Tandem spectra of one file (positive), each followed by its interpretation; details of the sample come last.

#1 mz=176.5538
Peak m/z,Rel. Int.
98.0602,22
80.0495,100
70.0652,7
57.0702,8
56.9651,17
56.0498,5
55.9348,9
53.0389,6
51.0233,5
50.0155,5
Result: No formula scored well. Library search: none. RT = 1.9 min

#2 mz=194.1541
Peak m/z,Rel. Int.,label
194.1540,100,C12H20NO+ (precursor)
135.0445,4,
107.0496,3,C7H7O+ (loss of C5H13N)
98.0598,4,C5H8NO+ (loss of C7H12)
95.0491,4,C6H7O+ (loss of C6H13N)
86.0350,3,
84.9595,3,
84.0807,4,C5H10N+
79.0542,3,C6H7+
70.0652,6,C4H8N+
67.0544,4,C5H7+
57.0702,3,C4H9+
56.9651,12,
55.9348,3,
55.0546,5,C4H7+
53.0390,4,C4H5+
51.0234,6,C4H3+
Result: Tentative composition C12H20NO+. RT = 1.8 min

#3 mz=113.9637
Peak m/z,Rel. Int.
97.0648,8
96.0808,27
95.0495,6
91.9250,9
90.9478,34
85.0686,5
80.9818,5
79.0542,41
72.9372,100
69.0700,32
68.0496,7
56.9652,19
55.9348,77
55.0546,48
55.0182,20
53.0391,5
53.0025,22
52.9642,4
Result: Probably not a sample metabolite as such: iron adduct ion, FeC2H4NO+. RT = 1.9 min

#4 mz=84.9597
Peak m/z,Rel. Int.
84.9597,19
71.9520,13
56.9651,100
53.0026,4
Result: Likely inorganic or metal-containing ion. RT = 1.8 min

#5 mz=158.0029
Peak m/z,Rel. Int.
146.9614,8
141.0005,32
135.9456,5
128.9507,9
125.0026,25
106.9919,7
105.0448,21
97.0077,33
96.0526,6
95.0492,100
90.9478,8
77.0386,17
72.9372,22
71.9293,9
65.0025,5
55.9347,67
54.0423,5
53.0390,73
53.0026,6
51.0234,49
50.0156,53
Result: No formula scored well. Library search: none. RT = 1.8 min

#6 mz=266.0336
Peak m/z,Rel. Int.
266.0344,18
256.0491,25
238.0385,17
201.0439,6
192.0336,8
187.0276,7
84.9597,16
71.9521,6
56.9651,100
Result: Probably not a sample metabolite as such: calcium adduct ion, CaC10H12NO5+. RT = 1.9 min

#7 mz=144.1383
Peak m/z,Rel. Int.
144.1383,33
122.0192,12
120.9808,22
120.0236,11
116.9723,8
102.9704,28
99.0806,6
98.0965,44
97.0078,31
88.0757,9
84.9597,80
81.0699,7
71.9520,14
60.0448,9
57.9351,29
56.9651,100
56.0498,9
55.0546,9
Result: Tentative composition C8H18NO+. The call may need more than this one scan. Some main peaks are unassigned, so the spectrum may be mixed. RT = 1.9 min

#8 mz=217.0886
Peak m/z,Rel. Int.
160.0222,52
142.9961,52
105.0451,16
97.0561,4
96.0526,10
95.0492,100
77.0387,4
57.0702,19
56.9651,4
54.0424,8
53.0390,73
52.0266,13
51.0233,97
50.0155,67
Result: By mass alone: 95.0492 C6H7O+, 57.0702 C4H9+, 53.0390 C4H5+, 51.0233 C4H3+. Formula candidates: C10H17O3S+ 0.13. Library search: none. RT = 1.8 min

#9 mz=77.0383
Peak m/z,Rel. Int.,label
77.0386,14,C6H5+ (precursor)
72.9371,11,
56.9651,4,
55.9347,14,
53.0389,16,
53.0025,9,
51.0233,100,C4H3+ (loss of C2H2)
50.0155,48,C4H2+•
Result: [M+H-H2O]+ of C6H6O; best candidate, uncertain: Phenol, Oc1ccccc1. RT = 1.8 min.
Chance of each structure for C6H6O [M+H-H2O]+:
- 68% Phenol, Oc1ccccc1
- 32% none of these

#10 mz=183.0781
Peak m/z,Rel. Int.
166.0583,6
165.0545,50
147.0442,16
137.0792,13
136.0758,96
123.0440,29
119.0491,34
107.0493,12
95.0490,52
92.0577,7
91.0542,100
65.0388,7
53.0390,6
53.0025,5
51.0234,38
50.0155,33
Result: By mass alone: 136.0758 C8H10NO+, 107.0493 C7H7O+, 91.0542 C7H7+, 65.0388 C5H5+, 53.0390 C4H5+, 51.0234 C4H3+. Often a marker: 136.0758 (tyrosine immonium), 91.0542 (benzyl or tropylium); isomers are possible. No formula scored well. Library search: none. RT = 1.9 min

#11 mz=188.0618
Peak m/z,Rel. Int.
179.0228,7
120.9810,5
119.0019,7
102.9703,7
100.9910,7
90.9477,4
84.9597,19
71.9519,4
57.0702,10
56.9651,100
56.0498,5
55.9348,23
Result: Probably not a sample metabolite as such: calcium adduct ion, CaC9H12N2+. RT = 1.9 min

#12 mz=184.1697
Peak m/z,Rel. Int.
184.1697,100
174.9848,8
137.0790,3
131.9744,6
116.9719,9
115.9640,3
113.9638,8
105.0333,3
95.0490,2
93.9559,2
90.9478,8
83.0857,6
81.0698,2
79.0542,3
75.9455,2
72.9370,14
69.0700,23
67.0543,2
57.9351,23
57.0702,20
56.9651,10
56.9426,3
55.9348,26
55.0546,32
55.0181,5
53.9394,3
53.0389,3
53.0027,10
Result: Ion formula C11H22NO+; adduct and structure open. RT = 1.8 min

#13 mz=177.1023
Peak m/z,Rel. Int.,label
177.1023,88,C10H13N2O+ (precursor)
172.9531,6,
102.0549,5,
98.0601,22,C5H8NO+ (loss of C5H5N)
80.0495,100,C5H6N+ (loss of C5H7NO)
72.9372,4,
70.0652,6,C4H8N+ pyrrolinium (proline/pyrrolidine immonium)
57.0702,11,C4H9+
56.9651,38,
56.0497,9,C3H6N+
55.9347,19,
53.0389,5,C4H5+
51.0234,6,C4H3+
50.0155,5,
Result: Likely cotinine, CN1C(=O)CCC1c1cccnc1 (C10H12N2O, [M+H]+). RT = 1.8 min.
Chance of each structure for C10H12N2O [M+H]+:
- 86% cotinine, CN1C(=O)CCC1c1cccnc1
- 14% none of these

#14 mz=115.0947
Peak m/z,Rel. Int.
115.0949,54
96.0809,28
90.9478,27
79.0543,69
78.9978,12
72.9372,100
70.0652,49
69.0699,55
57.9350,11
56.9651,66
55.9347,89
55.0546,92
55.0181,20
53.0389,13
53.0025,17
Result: Ion formula C6H12NO+; adduct and structure open. What was isolated is the M+1 isotope of that ion. RT = 1.9 min

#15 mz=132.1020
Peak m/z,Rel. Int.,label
90.9478,9,
87.0998,5,
86.0965,100,C5H12N+ (loss of CH2O2)
72.9372,13,
69.0700,14,C5H9+ (loss of CH5NO2)
57.0577,7,
56.9651,5,
56.0498,4,C3H6N+ (loss of C3H8O2)
55.9348,10,
53.0027,5,C3HO+ (loss of C3H13NO)
Result: Tentatively Isoleucine, CCC(C)C(N)C(=O)O or a related isomer (C6H13NO2, [M+H]+). Likely class: Carboxylic acids and derivatives. RT = 1.9 min.
Chance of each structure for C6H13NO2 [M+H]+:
- 62% Isoleucine, CCC(C)C(N)C(=O)O
- 6% Leucine, CC(C)CC(N)C(=O)O
- 32% none of these

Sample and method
Species: Homo sapiens
MS platform: Q Exactive
Material: plasma
Clinical group: first episode psychosis
Project: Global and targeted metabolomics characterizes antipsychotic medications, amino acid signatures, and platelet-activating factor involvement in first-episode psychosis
